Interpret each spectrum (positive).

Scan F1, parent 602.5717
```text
(283.2628 100) C18H35O2+
(311.2939 35) C20H39O2+
(229.0015 18)
(284.2661 8)
(214.9854 7)
(297.2781 6) C19H37O2+
(230.0017 6)
(213.0059 5)
(269.2476 5) C17H33O2+
(57.0704 4) C4H9+
(197.0115 3)
(247.0128 3)
(71.0857 3)
(89.0597 3)
(95.0855 3)
(232.9960 2)
(255.2317 2)
(312.2970 2)
(85.1011 2)
(215.9860 2)
```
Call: Ion formula probably C36H76NO5+. Eluted at 11.0 min.
Structure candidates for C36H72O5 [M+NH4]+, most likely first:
  0.14 2-[2-(2-tetradecoxyethoxy)ethoxy]ethyl hexadecanoate, CCCCCCCCCCCCCCCC(=O)OCCOCCOCCOCCCCCCCCCCCCCC
  0.86 other

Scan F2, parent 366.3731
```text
(366.3728 100) precursor
(83.0857 99) C6H11+
(97.1012 86) C7H13+
(69.0702 81) C5H9+
(57.0704 77) C4H9+
(81.0701 66) C6H9+
(71.0859 66) C5H11+
(95.0856 61) C7H11+
(135.1169 48) C10H15+
(349.3463 48) C24H45O+ (loss of NH3)
(111.1168 45) C8H15+
(121.1011 43) C9H13+
(109.1013 41) C8H13+
(85.1013 38) C6H13+
(149.1324 33) C11H17+
(331.3360 33) C24H43+ (loss of H2O + NH3)
(55.0548 32) C4H7+
(114.0915 28) C6H12NO+
(107.0855 27) C8H11+
(93.0698 26) C7H9+
(123.1170 24) C9H15+
(97.0648 23) C6H9O+
(111.0802 23) C7H11O+
(100.0756 23) C5H10NO+
(128.1070 21) C7H14NO+
(125.0961 21) C8H13O+
(163.1488 20) C12H19+
(67.0546 19) C5H7+
```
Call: Likely formula C24H47NO ([M+H]+, ion C24H48NO+). Class: Fatty Acyls. Eluted at 11.1 min.

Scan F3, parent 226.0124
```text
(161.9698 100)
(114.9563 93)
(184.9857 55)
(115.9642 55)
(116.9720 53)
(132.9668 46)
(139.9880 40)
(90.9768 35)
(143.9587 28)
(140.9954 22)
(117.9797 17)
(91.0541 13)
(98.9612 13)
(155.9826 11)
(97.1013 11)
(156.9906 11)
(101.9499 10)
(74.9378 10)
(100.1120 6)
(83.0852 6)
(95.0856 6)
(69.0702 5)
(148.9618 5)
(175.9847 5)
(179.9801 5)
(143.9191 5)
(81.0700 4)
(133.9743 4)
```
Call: Likely inorganic or metal-containing ion. Eluted at 11.1 min.

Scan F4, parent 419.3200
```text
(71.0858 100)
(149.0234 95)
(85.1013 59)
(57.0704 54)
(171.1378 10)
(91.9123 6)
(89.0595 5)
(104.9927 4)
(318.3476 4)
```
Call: By mass alone: 171.1378 C10H19O2+, 89.0595 C4H9O2+, 85.1013 C6H13+, 71.0858 C5H11+, 57.0704 C4H9+. No confident formula. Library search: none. Eluted at 11.1 min.

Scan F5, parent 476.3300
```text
(347.1772 100) C20H28O3P+ (loss of C8H19N)
(403.2375 48)
(291.1136 44) C16H20O3P+ (loss of C12H27N)
(89.0598 30)
(235.0522 26) C12H12O3P+
(231.0002 13)
(434.2951 12) C26H43O3P+•
(229.0004 11)
(57.0703 11) C4H9+
(133.0856 11)
(95.0853 11) C7H11+
(348.1803 11)
(435.2983 10)
(319.9357 8)
(91.9124 7)
(130.9457 7)
(257.9179 7)
(131.9290 7)
(138.0657 7)
(221.7661 6)
```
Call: Ion formula probably C28H47NO3P+. Class: Benzene and substituted derivatives. A better scan would help confirm this. Eluted at 11.0 min.
Structure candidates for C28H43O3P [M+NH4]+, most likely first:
  0.36 bis(2,4-ditert-butylphenyl) hydrogen phosphite, CC(C)(C)c1ccc(OP(O)Oc2ccc(C(C)(C)C)cc2C(C)(C)C)c(C(C)(C)C)c1
  0.64 other

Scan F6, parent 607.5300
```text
(607.5267 100) precursor
(95.0854 19) C7H11+
(81.0702 10) C6H9+
(83.0858 6) C6H11+
(177.1268 6) C12H17O+
(89.0600 6)
(85.1014 6) C6H13+
(71.0859 6) C5H11+
(575.9119 6)
(69.0704 5) C5H9+
(440.9765 5)
(87.0442 5) C4H7O2+
(546.7946 5)
(551.2849 5)
(109.1015 4) C8H13+
(63.9760 4)
(135.1155 4)
(59.0496 3) C3H7O+
```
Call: Ion formula probably C38H71O5+. Class: Glycerolipids. Eluted at 11.1 min.

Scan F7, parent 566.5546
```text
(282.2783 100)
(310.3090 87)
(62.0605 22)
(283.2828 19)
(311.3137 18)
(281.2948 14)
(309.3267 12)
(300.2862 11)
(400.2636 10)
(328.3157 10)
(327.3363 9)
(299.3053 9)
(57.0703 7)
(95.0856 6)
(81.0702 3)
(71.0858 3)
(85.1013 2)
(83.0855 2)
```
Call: By mass alone: 95.0856 C7H11+, 62.0605 C2H8NO+, 57.0703 C4H9+. No confident formula. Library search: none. Eluted at 11.0 min.

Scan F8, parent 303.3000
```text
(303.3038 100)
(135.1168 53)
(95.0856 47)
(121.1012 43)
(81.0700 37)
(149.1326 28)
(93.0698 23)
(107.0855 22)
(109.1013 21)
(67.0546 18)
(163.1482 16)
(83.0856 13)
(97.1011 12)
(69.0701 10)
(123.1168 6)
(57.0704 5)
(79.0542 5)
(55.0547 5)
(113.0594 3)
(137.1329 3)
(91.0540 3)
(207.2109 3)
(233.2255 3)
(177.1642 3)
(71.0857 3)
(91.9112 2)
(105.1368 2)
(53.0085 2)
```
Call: By mass alone: 97.1011 C7H13+, 95.0856 C7H11+, 93.0698 C7H9+, 91.0540 C7H7+, 83.0856 C6H11+, 81.0700 C6H9+, 79.0542 C6H7+, 71.0857 C5H11+, 69.0701 C5H9+, 67.0546 C5H7+, 57.0704 C4H9+, 55.0547 C4H7+. Candidate ion formulas, none certain: C17H39N2O2+ 0.28. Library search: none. Eluted at 11.0 min.

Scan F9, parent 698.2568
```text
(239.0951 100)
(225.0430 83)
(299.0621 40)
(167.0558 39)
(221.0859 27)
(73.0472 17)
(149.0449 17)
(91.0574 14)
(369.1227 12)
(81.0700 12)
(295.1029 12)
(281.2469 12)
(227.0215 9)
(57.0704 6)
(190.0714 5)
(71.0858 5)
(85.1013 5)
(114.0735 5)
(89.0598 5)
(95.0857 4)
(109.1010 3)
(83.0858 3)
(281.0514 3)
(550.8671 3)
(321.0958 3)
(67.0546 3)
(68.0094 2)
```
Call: Likely siloxane background ion. Eluted at 11.0 min.

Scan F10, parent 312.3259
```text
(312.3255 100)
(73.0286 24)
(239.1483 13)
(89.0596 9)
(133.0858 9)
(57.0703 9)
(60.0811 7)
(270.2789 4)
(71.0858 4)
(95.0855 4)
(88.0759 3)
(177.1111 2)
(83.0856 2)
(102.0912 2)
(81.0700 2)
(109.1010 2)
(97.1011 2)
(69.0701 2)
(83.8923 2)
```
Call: Ion formula probably C20H42NO+. The call may need more than this one scan. Eluted at 11.0 min.

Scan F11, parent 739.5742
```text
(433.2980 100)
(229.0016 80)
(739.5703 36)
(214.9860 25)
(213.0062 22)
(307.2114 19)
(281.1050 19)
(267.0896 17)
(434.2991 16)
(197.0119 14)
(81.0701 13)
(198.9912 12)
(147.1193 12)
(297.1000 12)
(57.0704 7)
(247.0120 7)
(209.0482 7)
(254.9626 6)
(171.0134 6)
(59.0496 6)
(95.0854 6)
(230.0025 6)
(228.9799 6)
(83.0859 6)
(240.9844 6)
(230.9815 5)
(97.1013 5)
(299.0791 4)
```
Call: By mass alone: 95.0854 C7H11+, 83.0859 C6H11+, 81.0701 C6H9+, 59.0496 C3H7O+, 57.0704 C4H9+. No confident formula. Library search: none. Eluted at 11.0 min.

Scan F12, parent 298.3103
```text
(298.3100 100) precursor
(256.2635 15) C16H34NO+ (loss of C3H6)
(74.0604 11) C3H8NO+
(257.2672 7)
(57.0704 6) C4H9+
(71.0858 5) C5H11+
(256.3003 2) C17H38N+ (loss of C2H2O)
(227.2008 2)
(81.0698 1) C6H9+
(95.0854 1) C7H11+
(145.1014 1)
(87.0442 1)
(55.0546 1) C4H7+
(228.8885 1)
(69.0704 1) C5H9+
(210.8779 1)
(123.0192 1)
(109.1014 1) C8H13+ (loss of C11H27NO)
(57.0339 1) C3H5O+
(85.1011 1) C6H13+
```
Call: Likely formula C19H39NO ([M+H]+, ion C19H40NO+). Eluted at 11.0 min.

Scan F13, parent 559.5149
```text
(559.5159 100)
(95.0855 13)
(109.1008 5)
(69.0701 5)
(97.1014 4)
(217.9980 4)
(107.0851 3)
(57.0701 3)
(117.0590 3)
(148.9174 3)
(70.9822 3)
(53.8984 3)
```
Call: By mass alone: 109.1008 C8H13+, 107.0851 C8H11+, 97.1014 C7H13+, 95.0855 C7H11+, 69.0701 C5H9+, 57.0701 C4H9+. No confident formula. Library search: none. Eluted at 10.9 min.

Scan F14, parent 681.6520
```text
(381.3841 100) C24H49N2O+
(100.1121 98) C6H14N+
(645.6312 37) C42H81N2O2+ (loss of 2 H2O)
(364.3576 23) C24H46NO+
(309.2786 18) C20H37O2+
(117.1383 16) C6H17N2+
(382.3883 12)
(646.6293 9)
(83.0857 8) C6H11+
(81.0702 6) C6H9+
(109.1012 3)
(344.3511 3)
(71.0857 2)
(67.0545 2)
(57.0704 2)
(69.0702 2)
(95.0854 2)
```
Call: [M+H]+ of C42H84N2O4; a weak lead is CCCCCCC(O)CCCCCCCCCCC(=O)NCCCCCCNC(=O)CCCCCCCCCCC(O)CCCCCC or something close to it. Class: Fatty Acyls. Eluted at 11.0 min.
Structure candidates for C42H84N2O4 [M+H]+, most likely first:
  0.57 CCCCCCC(O)CCCCCCCCCCC(=O)NCCCCCCNC(=O)CCCCCCCCCCC(O)CCCCCC
  0.43 other

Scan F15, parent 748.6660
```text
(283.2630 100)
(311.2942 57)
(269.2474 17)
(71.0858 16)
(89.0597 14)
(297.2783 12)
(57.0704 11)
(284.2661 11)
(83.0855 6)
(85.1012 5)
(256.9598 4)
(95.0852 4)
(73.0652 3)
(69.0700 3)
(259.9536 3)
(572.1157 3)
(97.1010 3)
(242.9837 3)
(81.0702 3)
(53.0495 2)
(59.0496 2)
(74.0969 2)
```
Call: Candidate ion formulas, none certain: C43H90NO8+ 0.88. Assuming C43H90NO8+: fragment formulas: 311.2942 C20H39O2+, 297.2783 C19H37O2+, 283.2630 C18H35O2+, 269.2474 C17H33O2+, 85.1012 C6H13+, 83.0855 C6H11+, 71.0858 C5H11+, 57.0704 C4H9+. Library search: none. Eluted at 11.1 min.

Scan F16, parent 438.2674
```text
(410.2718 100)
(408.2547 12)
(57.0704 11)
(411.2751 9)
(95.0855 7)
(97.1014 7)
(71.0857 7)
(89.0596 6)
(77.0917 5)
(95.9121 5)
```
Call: Losses from the precursor: CO to 410.2718. Candidate ion formulas, none certain: C24H40NO4S+ 0.56. The first would be C24H39NO4S as [M+H]+. Assuming C24H40NO4S+: fragments: 410.2718 C23H40NO3S+, 97.1014 C7H13+, 95.0855 C7H11+, 71.0857 C5H11+, 57.0704 C4H9+. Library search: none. Eluted at 11.0 min.

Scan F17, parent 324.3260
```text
(284.2943 100) C18H38NO+ (loss of C3H4)
(324.3264 76) precursor
(69.0703 53) C5H9+
(97.1014 47) C7H13+
(83.0859 47) C6H11+
(95.0857 46) C7H11+
(57.0704 35) C4H9+
(81.0701 32) C6H9+
(121.1012 29) C9H13+
(307.2995 27) C21H39O+ (loss of NH3)
(109.1012 26) C8H13+
(135.1168 22) C10H15+ (loss of C11H27NO)
(93.0700 22) C7H9+
(71.0858 22) C5H11+
(55.0547 13) C4H7+
(163.1479 11) C12H19+ (loss of C9H23NO)
(289.2880 10)
(114.0913 9) C6H12NO+
(67.0545 9) C5H7+
(85.1012 9) C6H13+
(111.1170 8) C8H15+
(100.0755 7) C5H10NO+
(97.0652 7) C6H9O+
(229.7376 7)
(111.0805 7) C7H11O+
(88.0759 6) C4H10NO+
(149.1319 6) C11H17+ (loss of C10H25NO)
(264.8089 6)
```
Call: Likely the lipid FA 21:1 amide (C21H41NO, [M+H]+). Eluted at 11.0 min.

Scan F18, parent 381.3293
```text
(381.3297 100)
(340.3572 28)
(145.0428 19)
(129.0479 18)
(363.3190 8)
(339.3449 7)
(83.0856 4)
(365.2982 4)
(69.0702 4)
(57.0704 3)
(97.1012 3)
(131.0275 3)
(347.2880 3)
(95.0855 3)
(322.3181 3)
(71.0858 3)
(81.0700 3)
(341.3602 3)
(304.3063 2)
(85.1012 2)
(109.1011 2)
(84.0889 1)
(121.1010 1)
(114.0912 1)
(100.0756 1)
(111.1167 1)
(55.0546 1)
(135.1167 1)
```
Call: Losses from the precursor: H2O to 363.3190. By mass alone: 109.1011 C8H13+, 97.1012 C7H13+, 95.0855 C7H11+, 85.1012 C6H13+, 83.0856 C6H11+, 81.0700 C6H9+, 71.0858 C5H11+, 69.0702 C5H9+, 57.0704 C4H9+. No confident formula. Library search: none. Eluted at 11.0 min.

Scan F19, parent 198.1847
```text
(74.0967 100) C4H12N+ (loss of C8H12O)
(158.1542 76) C9H20NO+ (loss of C3H4)
(74.9312 62)
(115.9642 49)
(198.1856 31) precursor
(100.0757 30) C5H10NO+ (loss of C7H14)
(115.9573 29)
(133.9667 25)
(151.9788 14)
(91.0542 12) C7H7+ (loss of C5H17NO)
(83.0855 12) C6H11+ (loss of C6H13NO)
(97.1013 11) C7H13+ (loss of C5H11NO)
(55.0547 6) C4H7+ (loss of C8H17NO)
(163.1485 6) C12H19+ (loss of H2O + NH3)
(57.0705 5) C4H9+ (loss of C8H15NO)
(102.0912 5) C5H12NO+ (loss of C7H12)
(95.0855 5) C7H11+ (loss of C5H13NO)
(72.0448 4) C3H6NO+ (loss of C9H18)
(156.9915 4)
(107.0860 4)
(121.1010 3)
(116.9717 3)
(114.0915 3)
(125.0958 3)
```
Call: Ion formula probably C12H24NO+. The call may need more than this one scan. Eluted at 10.9 min.

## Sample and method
Mass spectrometer: Q Exactive
Run type: blank
Method: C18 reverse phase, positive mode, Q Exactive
Dataset: ONR Primary - plasma
Accession: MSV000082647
